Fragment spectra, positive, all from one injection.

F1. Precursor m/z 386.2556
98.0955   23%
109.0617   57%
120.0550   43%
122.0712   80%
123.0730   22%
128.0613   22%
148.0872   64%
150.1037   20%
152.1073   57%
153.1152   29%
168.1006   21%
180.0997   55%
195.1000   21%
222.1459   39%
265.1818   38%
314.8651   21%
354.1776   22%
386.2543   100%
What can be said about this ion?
Likely buspirone, O=C1CC2(CCCC2)CC(=O)N1CCCCN1CCN(c2ncccn2)CC1 (C21H31N5O2, [M+H]+). Class: Diazinanes. (p = 0.77). RT = 191 s.
Peaks: 98.0955 C6H12N+ | 120.0550 C6H6N3+ | 122.0712 C6H8N3+ | 148.0872 C8H10N3+ | 152.1073 C9H14NO+ | 168.1006 C9H14NO2+ (piece *N1C(=O)CC2(CCCC2)CC1=O) | 386.2543 C21H32N5O2+ precursor
Chance of each structure for C21H31N5O2 [M+H]+: buspirone, O=C1CC2(CCCC2)CC(=O)N1CCCCN1CCN(c2ncccn2)CC1 0.77 | CC1CCc2c(c(O)n(CCCCN3CCN(c4ncccn4)CC3)c2O)C1 0.13 | something else 0.10

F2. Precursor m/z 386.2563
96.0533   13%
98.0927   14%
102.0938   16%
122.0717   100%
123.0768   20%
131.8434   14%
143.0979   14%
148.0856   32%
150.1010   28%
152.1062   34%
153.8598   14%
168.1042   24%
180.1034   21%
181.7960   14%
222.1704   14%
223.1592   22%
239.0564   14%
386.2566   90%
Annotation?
[M+H]+ of C21H31N5O2; best candidate, uncertain: buspirone, O=C1CC2(CCCC2)CC(=O)N1CCCCN1CCN(c2ncccn2)CC1. (p = 0.61). RT = 192 s.
Peaks: 122.0717 C6H8N3+ | 148.0856 C8H10N3+ | 150.1010 C8H12N3+ | 152.1062 C9H14NO+ | 180.1034 C10H14NO2+ | 222.1704 C11H20N5+ | 386.2566 C21H32N5O2+ precursor
Chance of each structure for C21H31N5O2 [M+H]+: buspirone, O=C1CC2(CCCC2)CC(=O)N1CCCCN1CCN(c2ncccn2)CC1 0.61 | something else 0.39

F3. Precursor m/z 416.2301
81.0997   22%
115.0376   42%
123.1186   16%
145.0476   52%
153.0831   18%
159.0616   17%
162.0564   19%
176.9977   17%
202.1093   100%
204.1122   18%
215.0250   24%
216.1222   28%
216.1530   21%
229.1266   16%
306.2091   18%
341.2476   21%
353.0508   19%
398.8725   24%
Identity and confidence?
Composition C20H34NO8+; not identified further. This scan alone may not settle the call. RT = 192 s

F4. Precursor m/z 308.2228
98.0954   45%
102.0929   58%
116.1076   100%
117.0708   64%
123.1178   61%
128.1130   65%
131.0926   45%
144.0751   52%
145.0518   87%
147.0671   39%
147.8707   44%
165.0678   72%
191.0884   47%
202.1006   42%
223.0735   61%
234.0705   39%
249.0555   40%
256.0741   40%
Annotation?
Best ion formula, uncertain: C18H30NO3+. Some main peaks are unassigned, so the spectrum may be mixed. RT = 195 s

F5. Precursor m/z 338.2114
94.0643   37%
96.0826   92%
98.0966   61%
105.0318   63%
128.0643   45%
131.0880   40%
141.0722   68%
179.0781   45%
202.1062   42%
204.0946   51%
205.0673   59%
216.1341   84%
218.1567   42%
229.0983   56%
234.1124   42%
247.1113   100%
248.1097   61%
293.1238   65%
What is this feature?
Best ion formula, uncertain: C22H28NO2+. Some main peaks are unassigned, so the spectrum may be mixed. RT = 195 s

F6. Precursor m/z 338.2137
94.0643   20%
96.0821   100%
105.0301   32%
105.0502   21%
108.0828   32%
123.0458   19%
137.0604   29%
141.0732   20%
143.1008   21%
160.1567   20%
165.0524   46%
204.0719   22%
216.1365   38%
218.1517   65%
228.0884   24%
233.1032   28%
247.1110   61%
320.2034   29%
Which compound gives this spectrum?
[M+H]+ of C22H27NO2; best candidate, uncertain: lobeline, CN1C(CC(=O)c2ccccc2)CCCC1CC(O)c1ccccc1. Some main peaks are unassigned, so the spectrum may be mixed. RT = 196 s

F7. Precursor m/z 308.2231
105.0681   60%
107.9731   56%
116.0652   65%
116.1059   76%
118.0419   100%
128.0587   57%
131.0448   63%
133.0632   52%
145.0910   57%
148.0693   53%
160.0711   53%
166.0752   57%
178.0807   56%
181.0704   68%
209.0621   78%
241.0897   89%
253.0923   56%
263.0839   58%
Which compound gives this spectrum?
Best ion formula, uncertain: C18H30NO3+. This scan alone may not settle the call. Some main peaks are unassigned, so the spectrum may be mixed. RT = 202 s

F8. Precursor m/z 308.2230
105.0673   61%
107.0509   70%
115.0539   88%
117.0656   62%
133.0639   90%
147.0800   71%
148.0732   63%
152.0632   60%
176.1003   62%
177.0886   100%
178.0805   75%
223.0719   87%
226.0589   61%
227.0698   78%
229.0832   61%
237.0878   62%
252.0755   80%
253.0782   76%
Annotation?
Best ion formula, uncertain: C18H30NO3+. Some main peaks are unassigned, so the spectrum may be mixed. RT = 203 s

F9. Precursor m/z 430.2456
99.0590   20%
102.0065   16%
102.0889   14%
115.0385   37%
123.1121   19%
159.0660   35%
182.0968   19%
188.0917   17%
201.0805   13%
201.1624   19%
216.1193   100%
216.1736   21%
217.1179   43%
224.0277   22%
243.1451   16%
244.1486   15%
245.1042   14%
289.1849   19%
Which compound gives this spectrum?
Composition C21H36NO8+; not identified further. This scan alone may not settle the call. RT = 208 s

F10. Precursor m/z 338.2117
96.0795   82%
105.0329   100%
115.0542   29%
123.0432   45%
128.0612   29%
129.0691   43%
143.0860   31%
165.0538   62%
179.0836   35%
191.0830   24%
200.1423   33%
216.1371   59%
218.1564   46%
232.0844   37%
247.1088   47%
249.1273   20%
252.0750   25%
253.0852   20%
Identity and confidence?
[M+H]+ of C22H27NO2; best candidate, uncertain: lobeline, CN1C(CC(=O)c2ccccc2)CCCC1CC(O)c1ccccc1. (p = 0.61). RT = 209 s.
Peaks: 96.0795 C6H10N+ | 105.0329 C7H5O+ | 115.0542 C9H7+ | 123.0432 C7H7O2+ | 129.0691 C10H9+ | 143.0860 C11H11+ | 179.0836 C14H11+ | 191.0830 C15H11+ | 200.1423 C14H18N+ | 216.1371 C14H18NO+ | 249.1273 C18H17O+ (C4H11NO lost)
Chance of each structure for C22H27NO2 [M+H]+: lobeline, CN1C(CC(=O)c2ccccc2)CCCC1CC(O)c1ccccc1 0.61 | something else 0.39

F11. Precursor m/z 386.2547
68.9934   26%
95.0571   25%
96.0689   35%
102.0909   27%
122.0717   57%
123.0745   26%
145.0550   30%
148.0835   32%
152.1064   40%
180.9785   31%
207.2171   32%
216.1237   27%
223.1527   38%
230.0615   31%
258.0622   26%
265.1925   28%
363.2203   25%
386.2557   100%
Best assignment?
[M+H]+ of C21H31N5O2; best candidate, uncertain: buspirone, O=C1CC2(CCCC2)CC(=O)N1CCCCN1CCN(c2ncccn2)CC1. (p = 0.61). RT = 209 s.
Peaks: 102.0909 C5H12NO+ | 122.0717 C6H8N3+ | 152.1064 C9H14NO+ | 216.1237 C11H14N5+ | 223.1527 C11H19N4O+ | 386.2557 C21H32N5O2+ precursor
Chance of each structure for C21H31N5O2 [M+H]+: buspirone, O=C1CC2(CCCC2)CC(=O)N1CCCCN1CCN(c2ncccn2)CC1 0.61 | something else 0.39

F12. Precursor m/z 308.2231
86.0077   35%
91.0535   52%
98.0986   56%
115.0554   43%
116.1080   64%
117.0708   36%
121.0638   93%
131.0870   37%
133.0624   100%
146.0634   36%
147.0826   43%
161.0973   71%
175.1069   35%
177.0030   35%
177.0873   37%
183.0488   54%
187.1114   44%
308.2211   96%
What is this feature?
Best ion formula, uncertain: C18H30NO3+. RT = 212 s

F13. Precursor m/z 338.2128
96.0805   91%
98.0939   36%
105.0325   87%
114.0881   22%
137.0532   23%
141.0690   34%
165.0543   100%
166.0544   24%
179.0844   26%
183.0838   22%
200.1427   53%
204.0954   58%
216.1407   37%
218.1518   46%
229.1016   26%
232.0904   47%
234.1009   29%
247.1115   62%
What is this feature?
Best ion formula, uncertain: C22H28NO2+. Some main peaks are unassigned, so the spectrum may be mixed. RT = 212 s

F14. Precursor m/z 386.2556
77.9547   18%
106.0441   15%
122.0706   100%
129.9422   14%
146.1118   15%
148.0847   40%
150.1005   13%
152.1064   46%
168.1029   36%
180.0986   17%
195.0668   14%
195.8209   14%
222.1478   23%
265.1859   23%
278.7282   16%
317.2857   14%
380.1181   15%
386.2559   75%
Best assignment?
[M+H]+ of C21H31N5O2; best candidate, uncertain: buspirone, O=C1CC2(CCCC2)CC(=O)N1CCCCN1CCN(c2ncccn2)CC1. Class: Diazinanes. (p = 0.61). RT = 213 s.
Peaks: 122.0706 C6H8N3+ | 148.0847 C8H10N3+ | 150.1005 C8H12N3+ | 152.1064 C9H14NO+ | 168.1029 C9H14NO2+ | 195.0668 C11H7N4+ | 222.1478 C13H20NO2+ | 386.2559 C21H32N5O2+ precursor
Chance of each structure for C21H31N5O2 [M+H]+: buspirone, O=C1CC2(CCCC2)CC(=O)N1CCCCN1CCN(c2ncccn2)CC1 0.61 | something else 0.39

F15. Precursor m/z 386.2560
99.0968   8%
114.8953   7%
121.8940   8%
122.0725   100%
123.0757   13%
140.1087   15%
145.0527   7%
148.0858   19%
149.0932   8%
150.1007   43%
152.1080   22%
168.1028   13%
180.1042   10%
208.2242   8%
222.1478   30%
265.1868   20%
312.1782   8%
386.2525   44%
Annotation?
Likely buspirone, O=C1CC2(CCCC2)CC(=O)N1CCCCN1CCN(c2ncccn2)CC1 (C21H31N5O2, [M+H]+). Class: Diazinanes. (p = 0.84). RT = 215 s.
Peaks: 148.0858 C8H10N3+ | 150.1007 C8H12N3+ | 152.1080 C9H14NO+ | 168.1028 C9H14NO2+ (piece *N1C(=O)CC2(CCCC2)CC1=O) | 222.1478 C13H20NO2+ (piece *CCCCN1C(=O)CC2(CCCC2)CC1=O) | 312.1782 C17H22N5O+ (C4H10O lost) | 386.2525 C21H32N5O2+ precursor
Chance of each structure for C21H31N5O2 [M+H]+: buspirone, O=C1CC2(CCCC2)CC(=O)N1CCCCN1CCN(c2ncccn2)CC1 0.84 | something else 0.16

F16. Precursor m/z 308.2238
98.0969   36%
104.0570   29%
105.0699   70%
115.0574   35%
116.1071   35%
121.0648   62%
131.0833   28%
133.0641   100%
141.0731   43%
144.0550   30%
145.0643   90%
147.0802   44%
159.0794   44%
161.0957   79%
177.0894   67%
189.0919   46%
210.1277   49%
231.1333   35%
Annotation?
[M+H]+ of C18H29NO3; best candidate, uncertain: Betaxolol, CC(C)NCC(O)COc1ccc(CCOCC2CC2)cc1. (p = 0.61). RT = 227 s.
Peaks: 98.0969 C6H12N+ | 105.0699 C8H9+ | 116.1071 C6H14NO+ | 121.0648 C8H9O+ | 131.0833 C10H11+ | 133.0641 C9H9O+ | 145.0643 C10H9O+ | 147.0802 C10H11O+ | 159.0794 C11H11O+ | 161.0957 C11H13O+ | 177.0894 C11H13O2+ | 210.1277 C15H16N+ (C3H14O3 lost)
Chance of each structure for C18H29NO3 [M+H]+: Betaxolol, CC(C)NCC(O)COc1ccc(CCOCC2CC2)cc1 0.61 | something else 0.39

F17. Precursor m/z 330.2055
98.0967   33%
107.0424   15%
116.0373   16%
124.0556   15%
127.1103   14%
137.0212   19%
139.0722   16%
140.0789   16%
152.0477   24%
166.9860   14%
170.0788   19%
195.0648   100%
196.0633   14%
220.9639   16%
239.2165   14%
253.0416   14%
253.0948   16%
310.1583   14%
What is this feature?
Composition C18H29NNaO3+; not identified further. This ion alone may not settle the call. Some main peaks are unassigned, so the spectrum may be mixed. RT = 229 s

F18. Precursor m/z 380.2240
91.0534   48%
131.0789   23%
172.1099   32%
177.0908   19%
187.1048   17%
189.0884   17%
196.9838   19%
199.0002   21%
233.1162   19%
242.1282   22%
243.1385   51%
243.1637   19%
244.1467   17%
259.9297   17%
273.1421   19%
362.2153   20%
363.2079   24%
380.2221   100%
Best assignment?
[M+H]+ of C24H29NO3; best candidate, uncertain: donepezil, COc1cc2c(cc1OC)C(=O)C(CC1CCN(Cc3ccccc3)CC1)C2. RT = 230 s

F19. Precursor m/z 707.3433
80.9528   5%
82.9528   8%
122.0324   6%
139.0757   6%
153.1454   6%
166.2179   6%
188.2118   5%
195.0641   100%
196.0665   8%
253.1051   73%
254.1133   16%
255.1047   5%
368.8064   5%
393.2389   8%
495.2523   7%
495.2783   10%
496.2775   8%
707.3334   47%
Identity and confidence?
Best ion formula, uncertain: C41H47N4O7+. (p = 0.58). RT = 236 s.
Peaks: 139.0757 C8H11O2+ | 188.2118 C10H26N3+ | 254.1133 C11H16N3O4+ | 707.3334 C41H47N4O7+ precursor
Chance of each structure for C41H46N4O7 [M+H]+: COc1cc(C(=O)N2CCC(CCN3CCC(C(=O)c4nc5ccccc5n4Cc4ccc(CO)o4)CC3)(c3ccccc3)C2)cc(OC)c1OC 0.14 | COc1cc(C(=O)N2CCC(CCN3CCC(C(=O)c4nc5ccccc5n4CCOc4ccco4)CC3)(c3ccccc3)C2)cc(OC)c1OC 0.09 | COc1cc(C(=O)N2CCC(CCN3CCC(C(=O)c4nc5ccccc5n4C(C)c4ccc(O)o4)CC3)(c3ccccc3)C2)cc(OC)c1OC 0.04 | something else 0.73

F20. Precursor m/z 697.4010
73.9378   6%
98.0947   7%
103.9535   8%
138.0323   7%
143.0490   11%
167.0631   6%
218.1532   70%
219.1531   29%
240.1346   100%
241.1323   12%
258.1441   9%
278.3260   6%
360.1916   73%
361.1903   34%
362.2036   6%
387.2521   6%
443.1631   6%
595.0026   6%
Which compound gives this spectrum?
Tentatively lobeline, CN1C(CC(=O)c2ccccc2)CCCC1CC(O)c1ccccc1 or a related isomer (C22H27NO2, [2M+Na]+). This ion alone may not settle the call. (p = 0.64). RT = 240 s.
Peaks: 98.0947 C6H12N+ | 143.0490 C10H7O+ | 240.1346 C14H19NNaO+ | 258.1441 C14H21NNaO2+

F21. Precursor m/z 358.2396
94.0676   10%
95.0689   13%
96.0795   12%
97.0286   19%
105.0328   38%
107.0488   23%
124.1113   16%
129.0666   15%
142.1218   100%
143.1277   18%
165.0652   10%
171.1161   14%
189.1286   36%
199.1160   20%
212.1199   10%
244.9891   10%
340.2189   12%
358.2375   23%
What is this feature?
[M+H]+ of C22H31NO3; best candidate, uncertain: oxybutynin, CCN(CC)CC#CCOC(=O)C(O)(c1ccccc1)C1CCCCC1. (p = 0.58). RT = 244 s.
Peaks: 96.0795 C6H10N+ | 97.0286 C5H5O2+ | 105.0328 C7H5O+ | 107.0488 C7H7O+ | 124.1113 C8H14N+ | 142.1218 C8H16NO+ | 171.1161 C13H15+ | 189.1286 C13H17O+ | 358.2375 C22H32NO3+ precursor
Chance of each structure: oxybutynin, CCN(CC)CC#CCOC(=O)C(O)(c1ccccc1)C1CCCCC1 as [M+H]+ 0.58 | C[N+]12CCC(CC1)C(OC(=O)C(O)(c1ccccc1)C1CCCCC1)C2 as [M]+ 0.13 | CN1C2CCC(OC(=O)C(O)(c3ccccc3)C3CCCCC3)C1CC2 as [M+H]+ 0.09 | something else 0.20

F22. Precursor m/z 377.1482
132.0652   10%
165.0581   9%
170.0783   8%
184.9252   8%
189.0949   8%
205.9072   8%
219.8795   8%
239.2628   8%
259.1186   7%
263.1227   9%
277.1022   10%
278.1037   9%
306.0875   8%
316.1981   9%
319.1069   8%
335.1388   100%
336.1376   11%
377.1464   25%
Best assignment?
Likely CCc1cc2c(=O)c(-c3nc4ccccc4n3C)c(C)oc2cc1OC(C)=O (C22H20N2O4, [M+H]+). (p = 0.83). RT = 245 s.
Peaks: 132.0652 C5H10NO3+ | 319.1069 C19H15N2O3+ (C3H6O lost) | 335.1388 C20H19N2O3+ (C2H2O lost) | 377.1464 C22H21N2O4+ precursor
Chance of each structure for C22H20N2O4 [M+H]+: CCc1cc2c(=O)c(-c3nc4ccccc4n3C)c(C)oc2cc1OC(C)=O 0.83 | something else 0.17

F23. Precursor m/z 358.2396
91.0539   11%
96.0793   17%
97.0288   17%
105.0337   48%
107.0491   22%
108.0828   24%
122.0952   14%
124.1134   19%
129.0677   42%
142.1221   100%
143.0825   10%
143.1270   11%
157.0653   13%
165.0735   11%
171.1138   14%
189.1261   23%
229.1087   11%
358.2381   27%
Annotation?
[M+H]+ of C22H31NO3; best candidate, uncertain: oxybutynin, CCN(CC)CC#CCOC(=O)C(O)(c1ccccc1)C1CCCCC1. (p = 0.61). RT = 245 s.
Peaks: 91.0539 C7H7+ | 96.0793 C6H10N+ | 97.0288 C5H5O2+ | 105.0337 C7H5O+ | 107.0491 C7H7O+ | 122.0952 C8H12N+ | 124.1134 C8H14N+ | 129.0677 C10H9+ | 142.1221 C8H16NO+ | 157.0653 C11H9O+ | 189.1261 C13H17O+ | 358.2381 C22H32NO3+ precursor
Chance of each structure: oxybutynin, CCN(CC)CC#CCOC(=O)C(O)(c1ccccc1)C1CCCCC1 as [M+H]+ 0.61 | C[N+]12CCC(CC1)C(OC(=O)C(O)(c1ccccc1)C1CCCCC1)C2 as [M]+ 0.07 | CN1C2CCC(OC(=O)C(O)(c3ccccc3)C3CCCCC3)C1CC2 as [M+H]+ 0.04 | something else 0.28

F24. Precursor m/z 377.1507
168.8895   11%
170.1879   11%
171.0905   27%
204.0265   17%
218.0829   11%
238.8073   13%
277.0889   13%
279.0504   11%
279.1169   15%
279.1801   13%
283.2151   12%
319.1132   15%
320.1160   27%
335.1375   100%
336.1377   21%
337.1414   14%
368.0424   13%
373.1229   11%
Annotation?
Likely CCc1cc2c(=O)c(-c3nc4ccccc4n3C)c(C)oc2cc1OC(C)=O (C22H20N2O4, [M+H]+). (p = 0.83). RT = 246 s.
Peaks: 171.0905 C11H11N2+ | 204.0265 C10H6NO4+ | 335.1375 C20H19N2O3+ (C2H2O lost)
Chance of each structure for C22H20N2O4 [M+H]+: CCc1cc2c(=O)c(-c3nc4ccccc4n3C)c(C)oc2cc1OC(C)=O 0.83 | something else 0.17

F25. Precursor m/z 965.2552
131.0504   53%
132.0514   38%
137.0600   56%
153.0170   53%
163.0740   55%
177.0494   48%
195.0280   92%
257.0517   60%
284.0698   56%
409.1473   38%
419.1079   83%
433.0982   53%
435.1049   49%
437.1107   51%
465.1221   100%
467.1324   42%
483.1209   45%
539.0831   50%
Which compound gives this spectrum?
Best ion formula, uncertain: C43H49O25+. (p = 0.69). RT = 255 s.
Peaks: 131.0504 C9H7O+ | 137.0600 C8H9O2+ | 153.0170 C7H5O4+ | 163.0740 C10H11O2+ | 195.0280 C9H7O5+ | 257.0517 C7H13O10+ | 409.1473 C20H25O9+ | 467.1324 C25H23O9+
Chance of each structure for C43H48O25 [M+H]+: COc1cc(C=CC(=O)OC2C(OC3C(Oc4c(-c5ccc(O)c(O)c5)oc5cc(OC6OC(CO)C(O)C(O)C6O)cc(O)c5c4=O)OC(CO)C(O)C3O)OC(CO)C(O)C2O)ccc1O 0.14 | COc1cc(C=CC(=O)OCC2OC(OC3C(OC4C(Oc5c(-c6ccc(O)c(O)c6)oc6cc(O)cc(O)c6c5=O)OC(CO)C(O)C4O)OC(CO)C(O)C3O)C(O)C(O)C2O)ccc1O 0.12 | COc1cc(C=CC(=O)OC2C(OCC3OC(Oc4c(-c5ccc(O)c(O)c5)oc5cc(O)c(OC)c(O)c5c4=O)C(OC4OCC(O)(CO)C4O)C(O)C3O)OC(CO)C(O)C2O)ccc1O 0.08 | COc1cc(C=CC(=O)OC2C(O)C(CO)OC(OC3C(Oc4c(-c5ccc(O)c(O)c5)oc5cc(OC6OC(CO)C(O)C(O)C6O)cc(O)c5c4=O)OC(CO)C(O)C3O)C2O)ccc1O 0.07 | something else 0.59

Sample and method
Acquired on: maXis
Study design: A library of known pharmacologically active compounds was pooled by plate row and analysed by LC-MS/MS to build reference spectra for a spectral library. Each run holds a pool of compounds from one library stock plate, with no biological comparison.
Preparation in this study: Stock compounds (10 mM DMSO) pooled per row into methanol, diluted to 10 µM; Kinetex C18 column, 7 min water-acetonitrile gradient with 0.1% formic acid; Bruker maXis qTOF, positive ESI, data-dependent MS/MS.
Run type: standard
Extract: methanol
Dose: 10 µM
Project: NIH Pharmacologically Active Library
Repository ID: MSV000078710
